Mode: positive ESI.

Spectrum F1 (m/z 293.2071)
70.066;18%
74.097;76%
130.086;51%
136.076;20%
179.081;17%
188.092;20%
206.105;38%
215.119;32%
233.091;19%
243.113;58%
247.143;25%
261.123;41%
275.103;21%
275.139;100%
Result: By mass alone: 130.086 C6H12NO2+, 70.066 C4H8N+. It comes off at 2.2 min.

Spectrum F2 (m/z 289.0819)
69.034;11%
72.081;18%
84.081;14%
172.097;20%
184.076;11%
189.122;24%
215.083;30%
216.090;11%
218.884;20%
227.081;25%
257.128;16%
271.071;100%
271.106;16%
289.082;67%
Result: Best ion formula, uncertain: C14H13N2O5+. It comes off at 2.2 min.

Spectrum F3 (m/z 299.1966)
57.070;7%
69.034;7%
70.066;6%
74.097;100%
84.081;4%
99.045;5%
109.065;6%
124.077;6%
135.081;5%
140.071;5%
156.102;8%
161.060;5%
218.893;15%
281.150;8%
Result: Best ion formula, uncertain: C15H27N2O4+. This ion alone may not settle the call. Estimated probability 0.76. It comes off at 2.1 min.
Peaks:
m/z 161.060 C10H9O2+
m/z 156.102 C8H14NO2+
m/z 140.071 C7H10NO2+
m/z 135.081 C9H11O+
m/z 124.077 C7H10NO+
m/z 109.065 C7H9O+
m/z 99.045 C5H7O2+
m/z 84.081 C5H10N+
m/z 74.097 C4H12N+
m/z 70.066 C4H8N+
m/z 69.034 C4H5O+
m/z 57.070 C4H9+

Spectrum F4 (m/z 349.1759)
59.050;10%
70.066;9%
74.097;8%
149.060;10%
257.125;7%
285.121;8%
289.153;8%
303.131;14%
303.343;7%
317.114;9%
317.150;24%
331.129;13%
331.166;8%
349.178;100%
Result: C18H25N2O5+; most likely C18H24N2O5 as [M+H]+. No structure assigned. Estimated probability 0.81. It comes off at 2.1 min.
Peaks:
m/z 349.178 C18H25N2O5+ (precursor)
m/z 331.166 C18H23N2O4+ (loss of H2O)
m/z 317.150 C17H21N2O4+ (loss of CH4O)
m/z 149.060 C9H9O2+
m/z 74.097 C4H12N+
m/z 70.066 C4H8N+
m/z 59.050 C3H7O+

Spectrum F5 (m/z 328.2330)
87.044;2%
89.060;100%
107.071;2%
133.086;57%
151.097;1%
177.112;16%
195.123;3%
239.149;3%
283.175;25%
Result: [M+NH4]+ of C14H30O7; best candidate, uncertain: CCOCCOCCOCCOCCOCCOCCO. Class: Organooxygen compounds. Estimated probability 0.63. It comes off at 2.2 min.
Structure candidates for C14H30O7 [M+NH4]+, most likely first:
CCOCCOCCOCCOCCOCCOCCO (0.63)
not listed (0.37)
Peaks:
m/z 283.175 C12H27O7+ (loss of C2H7N)
m/z 177.112 C8H17O4+
m/z 133.086 C6H13O3+
m/z 89.060 C4H9O2+

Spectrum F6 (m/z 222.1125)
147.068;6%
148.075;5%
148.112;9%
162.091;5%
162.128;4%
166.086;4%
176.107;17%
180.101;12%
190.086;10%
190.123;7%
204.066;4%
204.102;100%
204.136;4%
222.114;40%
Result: C12H16NO3+; most likely C12H15NO3 as [M+H]+. No structure assigned. Estimated probability 0.88. It comes off at 2.2 min.
Peaks:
m/z 222.114 C12H16NO3+ (precursor)
m/z 204.102 C12H14NO2+ (loss of H2O)
m/z 190.086 C11H12NO2+ (loss of CH4O)
m/z 180.101 C10H14NO2+ (loss of C2H2O)
m/z 176.107 C11H14NO+ (loss of CH2O2)
m/z 148.112 C10H14N+ (loss of C2H2O3)
m/z 148.075 C9H10NO+ (loss of C3H6O2)

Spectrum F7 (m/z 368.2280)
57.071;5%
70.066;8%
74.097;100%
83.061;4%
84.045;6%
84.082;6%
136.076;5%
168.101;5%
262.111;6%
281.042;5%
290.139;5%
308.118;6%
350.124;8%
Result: By mass alone: 136.076 C8H10NO+, 84.045 C4H6NO+. It comes off at 2.1 min.

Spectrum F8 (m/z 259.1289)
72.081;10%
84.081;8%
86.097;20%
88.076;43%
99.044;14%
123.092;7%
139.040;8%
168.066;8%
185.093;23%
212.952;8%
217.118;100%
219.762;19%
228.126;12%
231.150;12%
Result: C11H19N2O5+; most likely C11H18N2O5 as [M+H]+. No structure assigned. Estimated probability 0.81. It comes off at 2.1 min.
Peaks:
m/z 217.118 C9H17N2O4+ (loss of C2H2O)
m/z 185.093 C8H13N2O3+ (loss of C3H6O2)
m/z 168.066 C8H10NO3+ (loss of C3H9NO2)
m/z 139.040 C7H7O3+
m/z 123.092 C7H11N2+
m/z 99.044 C5H7O2+
m/z 88.076 C4H10NO+
m/z 86.097 C5H12N+
m/z 84.081 C5H10N+
m/z 72.081 C4H10N+

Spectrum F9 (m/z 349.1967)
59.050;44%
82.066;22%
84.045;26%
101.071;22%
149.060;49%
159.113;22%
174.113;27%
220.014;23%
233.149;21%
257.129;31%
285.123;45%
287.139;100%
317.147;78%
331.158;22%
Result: By mass alone: 174.113 C8H16NO3+, 159.113 C7H15N2O2+, 101.071 C4H9N2O+, 84.045 C4H6NO+, 82.066 C5H8N+. It comes off at 2.2 min.

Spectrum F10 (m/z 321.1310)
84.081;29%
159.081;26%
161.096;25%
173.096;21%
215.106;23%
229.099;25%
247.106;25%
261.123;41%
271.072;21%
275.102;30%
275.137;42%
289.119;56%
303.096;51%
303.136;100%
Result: By mass alone: 161.096 C11H13O+, 84.081 C5H10N+. It comes off at 2.2 min.

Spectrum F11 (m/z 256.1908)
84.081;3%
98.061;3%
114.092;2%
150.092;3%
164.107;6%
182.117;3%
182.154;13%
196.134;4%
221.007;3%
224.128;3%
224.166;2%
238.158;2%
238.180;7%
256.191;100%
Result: C14H26NO3+; most likely C14H25NO3 as [M+H]+. No structure assigned. Estimated probability 0.74. It comes off at 2.2 min.
Peaks:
m/z 256.191 C14H26NO3+ (precursor)
m/z 238.180 C14H24NO2+ (loss of H2O)
m/z 224.166 C13H22NO2+ (loss of CH4O)
m/z 196.134 C11H18NO2+ (loss of C3H8O)
m/z 182.154 C11H20NO+ (loss of C3H6O2)
m/z 182.117 C10H16NO2+ (loss of C4H10O)
m/z 114.092 C6H12NO+
m/z 98.061 C5H8NO+
m/z 84.081 C5H10N+

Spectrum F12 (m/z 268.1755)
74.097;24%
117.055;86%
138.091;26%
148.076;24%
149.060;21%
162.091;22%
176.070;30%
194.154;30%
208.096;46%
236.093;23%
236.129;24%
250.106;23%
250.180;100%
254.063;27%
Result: Best ion formula, uncertain: C11H26NO6+. The call may need more than this one scan. It comes off at 2.1 min.

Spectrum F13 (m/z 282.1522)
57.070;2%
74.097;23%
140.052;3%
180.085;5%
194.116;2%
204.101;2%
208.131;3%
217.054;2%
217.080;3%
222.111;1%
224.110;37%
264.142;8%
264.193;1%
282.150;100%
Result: Formula candidates: C15H24NO2S+ (60% of fragment height). If right, neutral C15H23NO2S, [M+H]+. If C15H24NO2S+: fragment formulas: 264.142 C15H22NOS+, 224.110 C12H18NOS+, 180.085 C10H14NS+, 74.097 C4H12N+, 57.070 C4H9+. Neutral losses: H2O to 264.142. It comes off at 2.0 min.

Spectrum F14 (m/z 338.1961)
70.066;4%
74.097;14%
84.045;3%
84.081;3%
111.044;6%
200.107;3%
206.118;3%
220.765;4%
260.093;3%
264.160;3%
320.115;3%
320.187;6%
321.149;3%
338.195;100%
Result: Best ion formula, uncertain: C18H28NO5+. Estimated probability 0.70. It comes off at 2.1 min.
Structure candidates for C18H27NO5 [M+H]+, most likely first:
Tuberospironine, CC1CC(C2CCC3N2CCCCC32OC(=O)C(C)C2O)OC1=O (0.11)
CC1CC(C2CCC3N2CC(O)CCC32CC(C)C(=O)O2)OC1=O (0.05)
not listed (0.84)
Peaks:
m/z 338.195 C18H28NO5+ (precursor)
m/z 320.187 C18H26NO4+ (loss of H2O)
m/z 264.160 C15H22NO3+ (loss of C3H6O2)
m/z 206.118 C12H16NO2+
m/z 111.044 C6H7O2+
m/z 84.081 C5H10N+
m/z 84.045 C4H6NO+
m/z 74.097 C4H12N+
m/z 70.066 C4H8N+

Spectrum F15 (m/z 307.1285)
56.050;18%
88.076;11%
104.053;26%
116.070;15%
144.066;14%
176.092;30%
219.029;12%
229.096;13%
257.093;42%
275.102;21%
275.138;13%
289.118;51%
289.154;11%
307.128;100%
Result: Best ion formula, uncertain: C15H19N2O5+. Estimated probability 0.80. It comes off at 2.1 min.
Peaks:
m/z 307.128 C15H19N2O5+ (precursor)
m/z 257.093 C14H13N2O3+ (loss of CH6O2)
m/z 219.029 C11H7O5+ (loss of C4H12N2)
m/z 176.092 C7H14NO4+
m/z 144.066 C6H10NO3+
m/z 116.070 C5H10NO2+
m/z 88.076 C4H10NO+
m/z 56.050 C3H6N+

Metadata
Source given for the study: environmental samples
MS platform: Q Exactive HF
Preparation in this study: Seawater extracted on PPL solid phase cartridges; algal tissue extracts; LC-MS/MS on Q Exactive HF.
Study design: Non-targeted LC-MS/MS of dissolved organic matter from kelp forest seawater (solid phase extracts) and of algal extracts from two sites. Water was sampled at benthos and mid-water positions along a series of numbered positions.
Extract: PPL solid phase extraction
Material: seawater dissolved organic matter
Water position: Benthos
Setting: kelp forest site 1
Study: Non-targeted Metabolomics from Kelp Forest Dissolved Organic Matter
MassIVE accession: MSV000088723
